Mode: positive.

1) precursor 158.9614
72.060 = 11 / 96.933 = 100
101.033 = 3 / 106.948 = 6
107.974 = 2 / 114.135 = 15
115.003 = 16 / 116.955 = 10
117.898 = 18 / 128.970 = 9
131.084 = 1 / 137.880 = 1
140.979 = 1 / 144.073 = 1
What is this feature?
Likely inorganic or metal-containing ion. Estimated probability 0.65. Retention 138 s. Energy setting: 35.

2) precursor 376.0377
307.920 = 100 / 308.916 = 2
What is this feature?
Tentative composition C15H17Cl3N3O2+. Some main peaks are unassigned, so the spectrum may be mixed. Retention 271 s. Energy setting: 35.

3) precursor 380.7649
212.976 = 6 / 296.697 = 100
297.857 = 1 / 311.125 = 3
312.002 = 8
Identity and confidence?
Likely inorganic or metal-containing ion. Estimated probability 0.65. Retention 322 s. Energy setting: 35.

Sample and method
Source given for the study: Cucurbita maxima
Mass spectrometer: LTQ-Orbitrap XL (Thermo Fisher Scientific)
Sample: tissue: fruit; isolate: KDRI2022_SE67_CM0001; organism: Cucurbita maxima; treatment: raw
Study: LC-MS analysis of boiled squash
